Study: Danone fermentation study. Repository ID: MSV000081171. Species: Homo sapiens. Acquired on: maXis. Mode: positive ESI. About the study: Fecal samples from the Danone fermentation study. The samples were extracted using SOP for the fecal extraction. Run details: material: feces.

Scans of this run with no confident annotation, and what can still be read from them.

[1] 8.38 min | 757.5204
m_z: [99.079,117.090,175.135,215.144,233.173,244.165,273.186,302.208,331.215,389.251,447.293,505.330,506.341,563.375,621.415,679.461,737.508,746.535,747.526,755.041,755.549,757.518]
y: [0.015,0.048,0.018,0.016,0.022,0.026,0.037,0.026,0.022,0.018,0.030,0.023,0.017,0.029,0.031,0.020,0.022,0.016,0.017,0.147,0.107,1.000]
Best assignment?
Ion formula probably C41H75NO9P+. What was isolated is the M+1 isotope of that ion.

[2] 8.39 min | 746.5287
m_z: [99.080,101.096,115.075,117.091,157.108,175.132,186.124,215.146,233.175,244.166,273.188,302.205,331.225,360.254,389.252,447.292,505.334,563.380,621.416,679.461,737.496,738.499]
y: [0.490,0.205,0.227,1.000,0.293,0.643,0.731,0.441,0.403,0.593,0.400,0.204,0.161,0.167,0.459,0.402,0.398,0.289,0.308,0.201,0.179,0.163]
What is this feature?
By mass alone: 157.108 C6H13N4O+, 101.096 C6H13O+, 99.080 C6H11O+. No confident formula. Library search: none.

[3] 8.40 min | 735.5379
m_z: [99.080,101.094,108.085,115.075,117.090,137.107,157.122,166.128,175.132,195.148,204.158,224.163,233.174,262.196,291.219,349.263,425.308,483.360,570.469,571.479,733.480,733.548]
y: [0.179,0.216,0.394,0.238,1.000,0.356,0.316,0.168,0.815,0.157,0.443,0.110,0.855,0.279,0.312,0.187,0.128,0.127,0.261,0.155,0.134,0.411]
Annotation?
By mass alone: 157.122 C9H17O2+, 137.107 C8H13N2+. No confident formula. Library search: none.

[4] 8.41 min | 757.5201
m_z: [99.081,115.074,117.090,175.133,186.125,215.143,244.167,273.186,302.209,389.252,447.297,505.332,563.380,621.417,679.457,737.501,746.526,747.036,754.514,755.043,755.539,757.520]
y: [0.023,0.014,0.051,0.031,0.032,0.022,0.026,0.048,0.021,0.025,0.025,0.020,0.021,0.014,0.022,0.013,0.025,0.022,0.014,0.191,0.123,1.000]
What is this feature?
Ion formula probably C41H75NO9P+. What was isolated is the M+1 isotope of that ion.

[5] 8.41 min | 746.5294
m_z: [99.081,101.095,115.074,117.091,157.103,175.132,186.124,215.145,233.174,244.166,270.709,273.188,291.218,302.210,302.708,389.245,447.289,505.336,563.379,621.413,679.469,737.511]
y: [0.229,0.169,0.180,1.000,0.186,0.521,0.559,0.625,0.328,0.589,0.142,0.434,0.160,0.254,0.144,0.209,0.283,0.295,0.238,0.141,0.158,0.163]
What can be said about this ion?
By mass alone: 117.091 C6H13O2+, 99.081 C6H11O+. No confident formula. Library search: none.

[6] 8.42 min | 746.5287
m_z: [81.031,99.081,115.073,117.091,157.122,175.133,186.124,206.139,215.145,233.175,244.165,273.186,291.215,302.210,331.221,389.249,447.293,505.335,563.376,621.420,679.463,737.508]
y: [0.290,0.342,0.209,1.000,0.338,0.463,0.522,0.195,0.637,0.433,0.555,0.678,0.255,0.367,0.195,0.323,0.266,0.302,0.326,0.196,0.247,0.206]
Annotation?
By mass alone: 157.122 C9H17O2+. No confident formula. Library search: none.

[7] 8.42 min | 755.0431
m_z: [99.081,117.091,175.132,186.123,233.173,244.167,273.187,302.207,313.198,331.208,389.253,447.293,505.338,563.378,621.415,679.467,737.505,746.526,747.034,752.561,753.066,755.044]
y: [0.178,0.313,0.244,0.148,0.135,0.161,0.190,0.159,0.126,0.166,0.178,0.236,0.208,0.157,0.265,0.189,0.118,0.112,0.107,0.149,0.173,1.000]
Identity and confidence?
By mass alone: 117.091 C6H13O2+, 99.081 C6H11O+. No confident formula. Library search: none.

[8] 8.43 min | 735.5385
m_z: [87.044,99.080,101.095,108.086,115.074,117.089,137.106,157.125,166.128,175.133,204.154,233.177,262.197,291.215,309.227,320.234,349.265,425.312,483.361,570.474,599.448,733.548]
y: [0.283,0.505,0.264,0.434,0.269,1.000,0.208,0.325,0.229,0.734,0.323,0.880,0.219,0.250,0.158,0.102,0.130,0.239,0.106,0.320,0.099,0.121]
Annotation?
By mass alone: 137.106 C8H13N2+, 99.080 C6H11O+, 87.044 C4H7O2+. No confident formula. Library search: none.

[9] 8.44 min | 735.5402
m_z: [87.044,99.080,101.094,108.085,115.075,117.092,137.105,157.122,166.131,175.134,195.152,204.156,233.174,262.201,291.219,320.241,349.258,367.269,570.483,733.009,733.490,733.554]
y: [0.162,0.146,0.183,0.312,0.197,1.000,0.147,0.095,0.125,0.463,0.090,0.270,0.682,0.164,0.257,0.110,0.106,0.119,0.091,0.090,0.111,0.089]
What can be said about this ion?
By mass alone: 157.122 C9H17O2+, 99.080 C6H11O+, 87.044 C4H7O2+. No confident formula. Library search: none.

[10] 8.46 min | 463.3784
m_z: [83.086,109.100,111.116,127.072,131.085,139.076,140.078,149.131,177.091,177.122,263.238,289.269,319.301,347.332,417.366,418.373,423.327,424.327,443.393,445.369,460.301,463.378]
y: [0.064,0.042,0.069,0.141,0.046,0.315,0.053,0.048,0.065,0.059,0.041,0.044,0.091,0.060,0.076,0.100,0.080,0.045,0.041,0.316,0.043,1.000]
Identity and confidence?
Ion formula probably C29H51O4+.

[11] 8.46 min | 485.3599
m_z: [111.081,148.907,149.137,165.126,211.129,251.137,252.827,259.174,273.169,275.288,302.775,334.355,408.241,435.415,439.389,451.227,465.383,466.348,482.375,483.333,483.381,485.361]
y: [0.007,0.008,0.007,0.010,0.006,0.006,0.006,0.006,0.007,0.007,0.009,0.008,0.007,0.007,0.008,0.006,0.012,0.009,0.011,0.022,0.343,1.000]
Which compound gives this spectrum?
Ion formula probably C29H50NaO4+. This ion alone may not settle the call.

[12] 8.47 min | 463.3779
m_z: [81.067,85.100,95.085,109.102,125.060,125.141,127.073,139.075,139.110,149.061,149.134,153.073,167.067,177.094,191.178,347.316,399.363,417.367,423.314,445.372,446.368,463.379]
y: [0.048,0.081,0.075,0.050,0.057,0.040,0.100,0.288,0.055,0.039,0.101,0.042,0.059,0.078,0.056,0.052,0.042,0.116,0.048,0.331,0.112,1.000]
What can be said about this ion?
Ion formula probably C29H51O4+.

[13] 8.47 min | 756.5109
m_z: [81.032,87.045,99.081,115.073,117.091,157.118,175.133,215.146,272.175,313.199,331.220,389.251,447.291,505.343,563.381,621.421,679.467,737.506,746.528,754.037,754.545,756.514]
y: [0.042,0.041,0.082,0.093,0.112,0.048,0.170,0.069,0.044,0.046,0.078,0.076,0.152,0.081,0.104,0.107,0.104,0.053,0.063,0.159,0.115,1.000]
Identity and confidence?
By mass alone: 117.091 C6H13O2+, 87.045 C4H7O2+. No confident formula. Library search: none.

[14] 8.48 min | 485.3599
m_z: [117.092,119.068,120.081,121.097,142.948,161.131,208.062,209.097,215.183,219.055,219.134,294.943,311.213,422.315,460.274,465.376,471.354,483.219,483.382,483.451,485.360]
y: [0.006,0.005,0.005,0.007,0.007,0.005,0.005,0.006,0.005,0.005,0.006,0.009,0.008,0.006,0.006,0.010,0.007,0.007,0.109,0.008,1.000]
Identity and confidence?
Ion formula probably C29H50NaO4+. This ion alone may not settle the call.

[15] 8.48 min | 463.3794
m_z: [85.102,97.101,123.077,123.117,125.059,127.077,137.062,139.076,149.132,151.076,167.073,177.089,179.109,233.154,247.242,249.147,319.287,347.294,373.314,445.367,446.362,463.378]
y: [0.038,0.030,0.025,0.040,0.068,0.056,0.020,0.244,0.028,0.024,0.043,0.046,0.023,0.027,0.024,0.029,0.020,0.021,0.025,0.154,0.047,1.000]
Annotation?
Ion formula probably C29H51O4+. This scan alone may not settle the call.

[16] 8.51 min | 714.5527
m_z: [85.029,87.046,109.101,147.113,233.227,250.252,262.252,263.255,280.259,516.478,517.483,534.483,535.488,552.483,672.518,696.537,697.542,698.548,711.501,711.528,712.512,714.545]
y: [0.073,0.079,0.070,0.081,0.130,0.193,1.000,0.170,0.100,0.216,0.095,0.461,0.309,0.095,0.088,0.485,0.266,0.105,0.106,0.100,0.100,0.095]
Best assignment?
Tentatively the lipid HexCer 34:2;O3 (C40H75NO9, [M+H]+). (p = 0.58).
Fragment ions: 85.029: C4H5O2+; 109.101: C8H13+; 233.227: C17H29+; 250.252: C17H32N+; 262.252: C18H32N+; 516.478: C34H62NO2+; 535.488: C38H63O+; 696.537: C40H74NO8+ (loss of H2O); 714.545: C40H76NO9+ (precursor)

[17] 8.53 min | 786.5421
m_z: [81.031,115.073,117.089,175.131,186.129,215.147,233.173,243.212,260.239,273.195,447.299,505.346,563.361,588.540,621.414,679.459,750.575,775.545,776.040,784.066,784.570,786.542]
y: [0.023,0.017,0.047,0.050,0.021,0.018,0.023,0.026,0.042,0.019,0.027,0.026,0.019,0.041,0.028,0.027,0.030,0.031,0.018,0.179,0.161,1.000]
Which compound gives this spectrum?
Ion formula probably C46H77NO7P+. This scan alone may not settle the call.

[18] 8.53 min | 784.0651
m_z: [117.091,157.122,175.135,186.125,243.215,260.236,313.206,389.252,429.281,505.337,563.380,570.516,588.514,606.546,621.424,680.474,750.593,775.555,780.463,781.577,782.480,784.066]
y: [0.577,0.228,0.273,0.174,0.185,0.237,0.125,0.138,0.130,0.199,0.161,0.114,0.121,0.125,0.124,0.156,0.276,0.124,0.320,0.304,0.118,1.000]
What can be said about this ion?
By mass alone: 157.122 C9H17O2+, 117.091 C6H13O2+. No confident formula. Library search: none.

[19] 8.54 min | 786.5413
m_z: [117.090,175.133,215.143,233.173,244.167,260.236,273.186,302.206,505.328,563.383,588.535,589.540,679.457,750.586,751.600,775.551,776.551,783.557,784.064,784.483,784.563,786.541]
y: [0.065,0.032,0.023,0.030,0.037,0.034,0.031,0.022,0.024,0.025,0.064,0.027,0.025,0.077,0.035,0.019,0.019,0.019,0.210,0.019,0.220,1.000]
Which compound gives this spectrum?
Ion formula probably C46H77NO7P+. This scan alone may not settle the call.

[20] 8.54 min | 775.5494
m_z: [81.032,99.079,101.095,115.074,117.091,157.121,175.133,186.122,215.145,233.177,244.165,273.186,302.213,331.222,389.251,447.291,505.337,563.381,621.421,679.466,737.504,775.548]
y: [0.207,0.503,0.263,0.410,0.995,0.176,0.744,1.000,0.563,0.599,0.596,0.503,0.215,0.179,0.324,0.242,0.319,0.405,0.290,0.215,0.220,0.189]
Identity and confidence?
By mass alone: 117.091 C6H13O2+. No confident formula. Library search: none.

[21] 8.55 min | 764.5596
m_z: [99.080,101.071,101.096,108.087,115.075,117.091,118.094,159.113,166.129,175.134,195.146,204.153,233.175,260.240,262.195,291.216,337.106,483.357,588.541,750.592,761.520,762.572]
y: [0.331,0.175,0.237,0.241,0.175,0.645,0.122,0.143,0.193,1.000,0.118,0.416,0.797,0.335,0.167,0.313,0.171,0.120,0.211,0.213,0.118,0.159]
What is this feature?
Ion formula probably C44H79NO7P+. This scan alone may not settle the call.

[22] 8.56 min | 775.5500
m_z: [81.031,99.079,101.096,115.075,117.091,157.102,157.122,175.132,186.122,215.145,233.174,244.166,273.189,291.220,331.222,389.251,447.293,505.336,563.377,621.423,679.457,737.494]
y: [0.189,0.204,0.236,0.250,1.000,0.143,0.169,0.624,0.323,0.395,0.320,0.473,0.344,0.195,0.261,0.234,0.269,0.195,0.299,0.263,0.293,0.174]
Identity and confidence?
By mass alone: 157.122 C9H17O2+, 117.091 C6H13O2+, 115.075 C6H11O2+, 101.096 C6H13O+. No confident formula. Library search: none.
